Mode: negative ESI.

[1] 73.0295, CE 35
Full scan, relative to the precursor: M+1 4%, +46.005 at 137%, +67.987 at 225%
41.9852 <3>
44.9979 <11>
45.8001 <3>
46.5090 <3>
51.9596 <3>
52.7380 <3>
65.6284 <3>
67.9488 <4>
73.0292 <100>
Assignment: Composition C3H5O2-; not identified further. Observed at 3.0 min.

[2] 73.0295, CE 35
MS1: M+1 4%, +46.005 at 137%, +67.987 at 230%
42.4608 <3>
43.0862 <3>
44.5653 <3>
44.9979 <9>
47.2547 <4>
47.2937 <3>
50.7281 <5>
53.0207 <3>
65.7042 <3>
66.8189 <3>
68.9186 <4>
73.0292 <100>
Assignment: Composition C3H5O2-; not identified further. Observed at 2.9 min.

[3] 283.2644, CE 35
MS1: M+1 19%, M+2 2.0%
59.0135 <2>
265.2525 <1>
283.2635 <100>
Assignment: Likely formula C18H36O2 ([M-H]-, ion C18H35O2-). A better scan would help confirm this. Observed at 2.8 min.
Annotated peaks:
m/z 59.0135 C2H3O2-
m/z 265.2525 C18H33O- (H2O lost)
m/z 283.2635 precursor
Chance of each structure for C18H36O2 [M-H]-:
Palmityl acetate, CCCCCCCCCCCCCCCCOC(C)=O 0.29
other 0.71

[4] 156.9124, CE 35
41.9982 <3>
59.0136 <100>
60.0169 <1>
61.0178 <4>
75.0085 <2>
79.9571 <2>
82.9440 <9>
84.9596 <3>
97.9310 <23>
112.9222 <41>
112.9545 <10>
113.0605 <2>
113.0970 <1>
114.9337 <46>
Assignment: Mass differences fit CO2 to 112.9222. The spectrum may be mixed. Observed at 2.8 min.

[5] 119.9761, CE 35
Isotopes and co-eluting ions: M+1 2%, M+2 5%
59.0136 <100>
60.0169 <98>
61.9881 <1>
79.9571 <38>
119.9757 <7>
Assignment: Ion formula probably C2H2NO3S-. Much of the strong signal is not assigned to this ion. Observed at 2.8 min.

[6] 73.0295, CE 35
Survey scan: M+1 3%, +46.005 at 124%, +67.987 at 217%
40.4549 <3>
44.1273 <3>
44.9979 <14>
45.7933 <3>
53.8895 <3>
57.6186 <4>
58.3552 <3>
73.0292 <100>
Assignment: Composition C3H5O2-; not identified further. A better scan would help confirm this. Observed at 2.8 min.

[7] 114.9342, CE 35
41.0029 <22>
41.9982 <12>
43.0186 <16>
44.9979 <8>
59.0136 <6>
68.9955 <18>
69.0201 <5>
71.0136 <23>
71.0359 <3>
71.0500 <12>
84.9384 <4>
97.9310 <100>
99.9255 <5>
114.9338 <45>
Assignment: No confident match or formula. The spectrum may be mixed. Observed at 2.9 min.

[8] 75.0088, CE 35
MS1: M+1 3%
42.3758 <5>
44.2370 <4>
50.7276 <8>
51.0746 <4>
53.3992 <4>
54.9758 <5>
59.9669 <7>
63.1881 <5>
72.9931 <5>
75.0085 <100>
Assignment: Likely formula C2H4O3 ([M-H]-, ion C2H3O3-). Observed at 2.8 min.

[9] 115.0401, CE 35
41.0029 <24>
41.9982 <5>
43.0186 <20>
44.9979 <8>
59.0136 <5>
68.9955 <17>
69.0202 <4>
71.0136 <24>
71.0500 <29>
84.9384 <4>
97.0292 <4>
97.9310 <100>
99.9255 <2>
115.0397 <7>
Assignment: Composition C5H7O3-; not identified further. The spectrum may be mixed. Observed at 3.1 min.

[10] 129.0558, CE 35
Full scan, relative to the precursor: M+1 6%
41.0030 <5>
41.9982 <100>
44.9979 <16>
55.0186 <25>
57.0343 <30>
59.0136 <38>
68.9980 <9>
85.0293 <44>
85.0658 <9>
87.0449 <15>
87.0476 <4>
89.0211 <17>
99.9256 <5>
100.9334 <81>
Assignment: Composition C6H9O3-; not identified further. Much of the strong signal is not assigned to this ion. Observed at 2.8 min.

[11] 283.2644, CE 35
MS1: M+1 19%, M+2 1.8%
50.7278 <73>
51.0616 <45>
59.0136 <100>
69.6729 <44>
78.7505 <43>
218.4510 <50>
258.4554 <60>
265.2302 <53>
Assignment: Likely formula C18H36O2 ([M-H]-, ion C18H35O2-). Much of the strong signal is not assigned to this ion. Observed at 3.0 min.

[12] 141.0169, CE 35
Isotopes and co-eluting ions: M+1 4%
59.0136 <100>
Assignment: Probably not a sample metabolite as such: salt cluster ion, C4H6O4Na-. A better scan would help confirm this. Observed at 2.7 min.

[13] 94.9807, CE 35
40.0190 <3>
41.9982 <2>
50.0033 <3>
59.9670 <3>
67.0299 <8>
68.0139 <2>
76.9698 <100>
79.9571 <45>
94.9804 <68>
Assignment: Likely inorganic or metal-containing ion. Observed at 2.7 min.

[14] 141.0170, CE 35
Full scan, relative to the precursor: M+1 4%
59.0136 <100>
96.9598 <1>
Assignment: Probably not a sample metabolite as such: salt cluster ion, C4H6O4Na-. A better scan would help confirm this. Observed at 2.9 min.

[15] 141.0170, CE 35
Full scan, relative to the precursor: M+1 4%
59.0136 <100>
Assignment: Probably not a sample metabolite as such: salt cluster ion, C4H6O4Na-. A better scan would help confirm this. Observed at 2.8 min.

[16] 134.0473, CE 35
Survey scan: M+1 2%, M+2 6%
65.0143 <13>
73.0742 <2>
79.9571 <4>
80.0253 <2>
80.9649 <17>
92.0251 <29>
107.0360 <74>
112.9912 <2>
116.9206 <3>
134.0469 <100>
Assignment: Likely Adenine, Nc1nc[nH]c2ncnc1-2 or a close isomer (C5H5N5, [M-H]-). Observed at 2.7 min.
Annotated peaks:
m/z 65.0143 C3HN2- (C2H3N3 lost)
m/z 92.0251 C4H2N3- (CH2N2 lost)
m/z 107.0360 C4H3N4- (HCN lost)
m/z 134.0469 precursor
Chance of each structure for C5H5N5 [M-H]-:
Adenine, Nc1nc[nH]c2ncnc1-2 0.47
other 0.53

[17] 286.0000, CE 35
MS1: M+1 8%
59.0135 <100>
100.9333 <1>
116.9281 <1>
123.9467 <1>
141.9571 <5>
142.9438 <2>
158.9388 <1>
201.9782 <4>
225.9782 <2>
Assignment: Small ions: 59.0135 C2H3O2-. Formula candidates: C5H10N3O7P2- (score 0.09, explains 63%). Observed at 2.9 min.

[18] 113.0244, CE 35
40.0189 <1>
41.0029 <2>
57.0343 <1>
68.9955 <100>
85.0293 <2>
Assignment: Likely formula C5H6O3 ([M-H]-, ion C5H5O3-). Much of the strong signal is not assigned to this ion. The spectrum may be mixed. Observed at 2.9 min.

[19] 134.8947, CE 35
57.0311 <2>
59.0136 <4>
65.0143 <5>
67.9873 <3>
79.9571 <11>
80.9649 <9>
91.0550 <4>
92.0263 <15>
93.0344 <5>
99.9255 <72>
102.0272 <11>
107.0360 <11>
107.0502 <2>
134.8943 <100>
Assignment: Not annotated. Observed at 2.9 min.

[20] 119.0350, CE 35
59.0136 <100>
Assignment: Composition C4H7O4-; not identified further. Another ion of the same compound would help confirm this. The spectrum may be mixed. Observed at 2.8 min.
Annotated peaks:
m/z 59.0136 C2H3O2- (C2H4O2 lost)

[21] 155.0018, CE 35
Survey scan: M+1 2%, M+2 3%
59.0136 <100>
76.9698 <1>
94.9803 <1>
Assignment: Ion formula probably C3H7O5S-. The call may need more than this one scan. Observed at 2.9 min.
Annotated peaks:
m/z 59.0136 C2H3O2- (CH4O3S lost)
Chance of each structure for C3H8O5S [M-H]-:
LLQ, O=S(=O)(O)CC(O)CO 0.45
2,2-dihydroxypropane-1-sulfonic acid, CC(O)(O)CS(=O)(=O)O 0.03
other 0.52

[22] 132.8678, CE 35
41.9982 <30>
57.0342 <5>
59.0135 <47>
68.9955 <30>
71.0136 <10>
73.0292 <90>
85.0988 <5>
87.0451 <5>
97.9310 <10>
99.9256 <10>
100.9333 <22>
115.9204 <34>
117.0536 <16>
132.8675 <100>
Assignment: No annotation. Observed at 2.9 min.

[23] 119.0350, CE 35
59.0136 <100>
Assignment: Composition C4H7O4-; not identified further. Another ion of the same compound would help confirm this. The spectrum may be mixed. Observed at 2.8 min.
Annotated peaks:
m/z 59.0136 C2H3O2- (C2H4O2 lost)

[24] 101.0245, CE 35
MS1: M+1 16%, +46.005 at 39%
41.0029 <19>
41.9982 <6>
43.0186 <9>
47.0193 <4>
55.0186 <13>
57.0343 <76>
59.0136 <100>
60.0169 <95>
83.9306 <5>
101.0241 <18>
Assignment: Mass differences fit C2H2O to 59.0136, CO2 to 57.0343, CH2O2 to 55.0186, C2H4O2 to 41.0029. Small ions: 59.0136 C2H3O2-, 57.0343 C3H5O-, 55.0186 C3H3O-, 43.0186 C2H3O-, 41.0029 C2HO-. Observed at 2.9 min.

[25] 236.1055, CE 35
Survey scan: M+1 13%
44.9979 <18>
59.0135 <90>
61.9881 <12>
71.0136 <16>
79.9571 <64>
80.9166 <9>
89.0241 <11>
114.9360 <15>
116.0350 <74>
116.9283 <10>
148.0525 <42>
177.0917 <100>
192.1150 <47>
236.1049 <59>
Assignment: Mass differences fit CO2 to 192.1150. Small ions: 116.0350 C4H6NO3-, 89.0241 C3H5O3-, 71.0136 C3H3O2-, 59.0135 C2H3O2-. Formula candidates: C9H19NO4P- (score 0.13, explains 78%). Observed at 3.1 min.

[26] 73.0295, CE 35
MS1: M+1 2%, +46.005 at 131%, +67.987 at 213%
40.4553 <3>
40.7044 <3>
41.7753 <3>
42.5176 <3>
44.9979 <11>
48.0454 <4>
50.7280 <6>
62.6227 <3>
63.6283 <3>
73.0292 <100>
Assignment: Composition C3H5O2-; not identified further. A better scan would help confirm this. Observed at 2.8 min.

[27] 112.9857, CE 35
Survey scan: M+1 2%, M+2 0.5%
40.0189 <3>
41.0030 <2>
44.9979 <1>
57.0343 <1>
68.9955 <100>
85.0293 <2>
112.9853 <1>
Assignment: [M-H]- of C2HF3O2; best candidate, uncertain: Trifluoroacetic acid, O=C(O)C(F)(F)F. Likely class: Carboxylic acids and derivatives. Observed at 2.9 min.
Annotated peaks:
m/z 68.9955 CF3- (CO2 lost)
m/z 112.9853 precursor
Chance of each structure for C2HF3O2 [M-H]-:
Trifluoroacetic acid, O=C(O)C(F)(F)F 0.65
other 0.35

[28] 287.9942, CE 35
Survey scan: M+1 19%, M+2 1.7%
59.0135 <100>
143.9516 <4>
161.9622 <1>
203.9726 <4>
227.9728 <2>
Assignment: Small ions: 59.0135 C2H3O2-. Formula candidates: C8H8N3O5P2- (score 0.23, explains 100%). Observed at 2.9 min.

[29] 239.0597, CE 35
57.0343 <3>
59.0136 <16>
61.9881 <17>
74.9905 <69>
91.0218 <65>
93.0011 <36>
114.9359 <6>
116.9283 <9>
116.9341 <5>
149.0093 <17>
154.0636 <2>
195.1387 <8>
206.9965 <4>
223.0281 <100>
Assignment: Mass differences fit C6H10O4 to 93.0011. Small ions: 59.0136 C2H3O2-. Formula candidates: C8H15O6S- (score 0.26, explains 66%). Observed at 2.9 min.

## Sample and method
Organism or sample type: Homo sapiens
Mass spectrometer: Thermo Orbitrap Fusion Lumos Tribrid
Preparation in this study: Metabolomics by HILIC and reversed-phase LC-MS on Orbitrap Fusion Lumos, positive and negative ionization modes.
Sample metadata: treatment: rapamycin (mTOR inhibitor); health: leukemia, short-term responder to CD19 CAR T therapy; material: CAR-T cells; method: HILIC negative mode
Data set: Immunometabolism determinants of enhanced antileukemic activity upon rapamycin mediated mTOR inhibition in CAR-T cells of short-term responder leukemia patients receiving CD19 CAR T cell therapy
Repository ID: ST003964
